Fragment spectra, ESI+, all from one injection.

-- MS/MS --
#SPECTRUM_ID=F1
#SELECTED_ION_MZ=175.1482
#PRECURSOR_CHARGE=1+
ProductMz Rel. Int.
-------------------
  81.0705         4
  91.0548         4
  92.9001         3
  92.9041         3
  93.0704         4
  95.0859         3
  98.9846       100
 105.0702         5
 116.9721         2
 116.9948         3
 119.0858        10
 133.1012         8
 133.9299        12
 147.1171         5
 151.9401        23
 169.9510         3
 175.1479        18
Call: Ion formula C13H19+; adduct and structure open. A better scan would help confirm this. Much of the strong signal is not assigned to this ion. Retention 523 s.

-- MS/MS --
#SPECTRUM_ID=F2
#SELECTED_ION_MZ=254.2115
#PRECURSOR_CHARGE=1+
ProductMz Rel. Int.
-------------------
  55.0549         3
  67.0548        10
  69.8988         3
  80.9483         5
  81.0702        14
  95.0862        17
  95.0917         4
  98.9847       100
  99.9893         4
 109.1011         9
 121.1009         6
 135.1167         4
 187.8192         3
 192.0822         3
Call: Ion formula C15H28NO2+; adduct and structure open. A better scan would help confirm this. Much of the strong signal is not assigned to this ion. Retention 523 s.

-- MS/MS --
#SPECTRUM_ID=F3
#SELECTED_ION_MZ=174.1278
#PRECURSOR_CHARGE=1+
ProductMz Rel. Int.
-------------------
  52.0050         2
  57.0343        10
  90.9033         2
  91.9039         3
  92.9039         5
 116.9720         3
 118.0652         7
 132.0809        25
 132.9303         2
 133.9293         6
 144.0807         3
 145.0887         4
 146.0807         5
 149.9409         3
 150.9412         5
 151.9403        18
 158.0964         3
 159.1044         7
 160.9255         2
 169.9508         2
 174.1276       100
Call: [M+H]+ of C12H15N, probably 2,2,4-Trimethyl-1,2-dihydroquinoline, CC1=CC(C)(C)Nc2ccccc21. Retention 517 s.

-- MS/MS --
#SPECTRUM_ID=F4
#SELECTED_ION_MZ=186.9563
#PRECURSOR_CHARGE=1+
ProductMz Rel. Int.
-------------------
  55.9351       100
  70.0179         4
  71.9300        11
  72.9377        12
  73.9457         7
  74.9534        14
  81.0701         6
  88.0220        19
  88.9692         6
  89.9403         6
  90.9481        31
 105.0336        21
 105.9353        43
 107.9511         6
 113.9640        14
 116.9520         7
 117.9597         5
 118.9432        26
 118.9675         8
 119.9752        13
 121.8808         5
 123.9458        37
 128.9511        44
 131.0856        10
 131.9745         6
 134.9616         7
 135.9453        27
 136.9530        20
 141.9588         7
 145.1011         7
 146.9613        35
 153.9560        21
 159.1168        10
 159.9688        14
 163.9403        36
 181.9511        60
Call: Reads as inorganic or metal-containing ion. Retention 500 s.

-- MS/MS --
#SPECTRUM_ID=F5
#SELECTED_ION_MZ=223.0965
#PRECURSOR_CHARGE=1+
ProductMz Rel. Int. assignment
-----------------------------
  64.0082         4
  79.0547         3
  93.0704         6   C7H9+
 105.0701         4
 107.0858         4  C8H11+
 121.1012        11  C9H13+
 123.0806         4
 131.0854         6 C10H11+
 133.1004         5
 135.0802         4
 145.1004         4
 149.0233       100 C8H5O3+
 149.0592         6 C9H9O2+
 149.0961        39 C10H13O+
 177.0545        14 C10H9O3+
 177.0911        21 C11H13O2+
 195.1006         8
 205.1588         5
 223.0959        10 C12H15O4+ (precursor)
Call: Tentatively Diethyl phthalate, CCOC(=O)c1ccccc1C(=O)OCC (C12H14O4, [M+H]+). Class: Benzene and substituted derivatives. Retention 491 s.
Candidates for C12H14O4 [M+H]+, with the chance of each: Diethyl phthalate, CCOC(=O)c1ccccc1C(=O)OCC, p=0.61; something else, p=0.39

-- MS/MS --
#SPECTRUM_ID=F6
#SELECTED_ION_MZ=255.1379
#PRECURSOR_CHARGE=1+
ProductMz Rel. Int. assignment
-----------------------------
  80.9483         8
  95.0860         5  C7H11+
 119.0858         5  C9H11+
 157.1014         6 C12H13+
 176.9437         4
 195.1172         8 C15H15+
 195.1383        13
 209.1334         7 C16H17+
 219.1173         6 C17H15+
 240.1144         4 C16H16O2+•
 255.1377       100 C17H19O2+ (precursor)
Call: Ion formula C17H19O2+; adduct and structure open. Retention 490 s.
Candidates for C17H18O2 [M+H]+, with the chance of each: 3,7-dimethyl-9-phenylnona-2,4,6,8-tetraenoic acid, CC(C=Cc1ccccc1)=CC=CC(C)=CC(=O)O, p=0.10; something else, p=0.90

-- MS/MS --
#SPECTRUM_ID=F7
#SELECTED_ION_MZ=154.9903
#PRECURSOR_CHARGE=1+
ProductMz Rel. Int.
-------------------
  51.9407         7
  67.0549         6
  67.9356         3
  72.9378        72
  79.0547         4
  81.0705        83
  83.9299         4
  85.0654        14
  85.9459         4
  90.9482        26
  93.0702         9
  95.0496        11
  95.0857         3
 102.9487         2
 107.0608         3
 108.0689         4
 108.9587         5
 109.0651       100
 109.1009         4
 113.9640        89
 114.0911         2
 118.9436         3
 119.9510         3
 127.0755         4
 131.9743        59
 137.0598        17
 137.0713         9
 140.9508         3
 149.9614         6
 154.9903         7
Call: Probably not a sample metabolite as such: iron adduct ion, FeC4H7N2O+. Retention 526 s.

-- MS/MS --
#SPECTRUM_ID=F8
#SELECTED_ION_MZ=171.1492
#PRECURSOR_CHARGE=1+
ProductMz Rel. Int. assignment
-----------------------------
  55.0550        10   C4H7+
  72.0450        87 C3H6NO+
  83.0861        22  C6H11+
  88.9081         2
  88.9530         4
  89.0714       100 C3H9N2O+
  97.0078         4
 129.9354         2
 143.0854         4
 147.9451         5
 148.0181         2
 148.9770         7
 156.0933         7
 171.1492        91 C9H19N2O+ (precursor)
Call: C9H19N2O+; most likely C9H18N2O as [M+H]+. No structure assigned. Retention 523 s.
Candidates for C9H18N2O [M+H]+, with the chance of each: 3-Cyclohexyl-1,1-dimethylurea, CN(C)C(=O)NC1CCCCC1, p=0.14; something else, p=0.86

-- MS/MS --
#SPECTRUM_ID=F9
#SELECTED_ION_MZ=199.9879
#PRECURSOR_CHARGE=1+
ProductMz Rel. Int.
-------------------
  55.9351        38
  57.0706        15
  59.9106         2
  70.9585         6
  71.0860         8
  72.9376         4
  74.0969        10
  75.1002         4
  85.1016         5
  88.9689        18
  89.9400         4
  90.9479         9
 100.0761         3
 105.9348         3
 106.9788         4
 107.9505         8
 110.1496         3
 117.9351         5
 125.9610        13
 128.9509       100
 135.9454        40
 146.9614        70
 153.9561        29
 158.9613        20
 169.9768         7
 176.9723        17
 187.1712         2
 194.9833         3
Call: Reads as inorganic or metal-containing ion. Retention 496 s.

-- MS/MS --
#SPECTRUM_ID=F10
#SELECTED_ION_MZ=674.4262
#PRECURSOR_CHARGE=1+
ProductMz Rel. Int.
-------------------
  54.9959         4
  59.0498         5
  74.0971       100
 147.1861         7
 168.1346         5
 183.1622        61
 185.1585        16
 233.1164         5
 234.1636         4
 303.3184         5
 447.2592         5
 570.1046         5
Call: By mass alone: 74.0971 C4H12N+, 59.0498 C3H7O+. Retention 524 s.

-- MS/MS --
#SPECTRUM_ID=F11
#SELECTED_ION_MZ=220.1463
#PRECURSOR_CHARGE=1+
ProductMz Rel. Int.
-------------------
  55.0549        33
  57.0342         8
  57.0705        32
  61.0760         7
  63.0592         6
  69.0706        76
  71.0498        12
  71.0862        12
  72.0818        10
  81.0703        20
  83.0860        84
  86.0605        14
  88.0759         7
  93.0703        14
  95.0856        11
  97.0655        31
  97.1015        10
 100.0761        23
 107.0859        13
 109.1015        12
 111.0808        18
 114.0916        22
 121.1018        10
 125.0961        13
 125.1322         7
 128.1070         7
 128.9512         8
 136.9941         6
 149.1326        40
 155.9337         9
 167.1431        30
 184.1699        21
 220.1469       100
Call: Precursor loses HCl to 184.1699. By mass alone: 167.1431 C11H19O+, 149.1326 C11H17+, 128.1070 C7H14NO+, 125.0961 C8H13O+, 121.1018 C9H13+, 114.0916 C6H12NO+, 111.0808 C7H11O+, 109.1015 C8H13+, 107.0859 C8H11+, 100.0761 C5H10NO+, 97.1015 C7H13+, 97.0655 C6H9O+, 95.0856 C7H11+, 93.0703 C7H9+, 88.0759 C4H10NO+, 86.0605 C4H8NO+, 83.0860 C6H11+, 81.0703 C6H9+, 71.0498 C4H7O+, 69.0706 C5H9+, 61.0760 C2H9N2+, 57.0705 C4H9+, 55.0549 C4H7+. Retention 526 s.

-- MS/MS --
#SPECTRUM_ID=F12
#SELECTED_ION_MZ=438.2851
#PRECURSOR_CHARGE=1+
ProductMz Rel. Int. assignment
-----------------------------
  57.0705        11   C4H9+
  74.0970       100 C4H12N+
 146.0930         6
 217.8159        39
 303.3372        13
Call: Tentative composition C24H40NO6+. A better scan would help confirm this. Retention 492 s.

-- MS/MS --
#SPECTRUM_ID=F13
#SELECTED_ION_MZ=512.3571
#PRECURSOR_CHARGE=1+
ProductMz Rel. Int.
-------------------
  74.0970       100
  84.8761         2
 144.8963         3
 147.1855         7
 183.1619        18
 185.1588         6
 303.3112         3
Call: By mass alone: 74.0970 C4H12N+. Ranked ion formulas (unconfirmed): C28H50NO7+, score 0.12. Retention 518 s.

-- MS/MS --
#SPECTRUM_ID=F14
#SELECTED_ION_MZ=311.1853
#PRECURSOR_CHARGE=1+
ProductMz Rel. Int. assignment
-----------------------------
  57.0707        15   C4H9+
 111.0441         7 C6H7O2+
 153.0549        10 C8H9O3+
 162.8742         3
 174.9926         4
 181.0491         4
 191.1054         3
 209.1173       100 C12H17O3+
 219.2104        12
 237.1123        61 C13H17O4+
 255.1214         6
 303.3228         3
Call: C17H27O5+; most likely C17H26O5 as [M+H]+. No structure assigned. Retention 515 s.

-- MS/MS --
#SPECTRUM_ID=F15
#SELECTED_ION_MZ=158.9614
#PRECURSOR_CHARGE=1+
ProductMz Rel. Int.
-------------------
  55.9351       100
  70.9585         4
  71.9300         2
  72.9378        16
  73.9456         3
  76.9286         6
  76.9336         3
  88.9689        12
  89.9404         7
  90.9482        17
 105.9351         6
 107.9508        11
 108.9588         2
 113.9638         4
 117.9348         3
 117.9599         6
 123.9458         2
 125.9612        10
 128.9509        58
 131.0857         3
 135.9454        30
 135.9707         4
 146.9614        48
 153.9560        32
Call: Reads as inorganic or metal-containing ion. Retention 512 s.

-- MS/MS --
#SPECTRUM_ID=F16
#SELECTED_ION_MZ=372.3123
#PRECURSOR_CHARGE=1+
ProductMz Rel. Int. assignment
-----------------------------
  74.0971       100 C4H12N+
 197.2260         7 C14H29+
 296.0464         7
Call: Tentative composition C21H42NO4+. A better scan would help confirm this. Retention 504 s.

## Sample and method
Source given for the study: environmental samples
Instrument: Q Exactive
Method: LC-MS/MS positive mode, Q Exactive
Material: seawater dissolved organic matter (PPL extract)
Setting: CTD cast seawater
Title: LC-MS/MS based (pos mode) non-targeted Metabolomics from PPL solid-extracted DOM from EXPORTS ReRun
Keywords: dom, EXPORTS, Marine Metabolomics
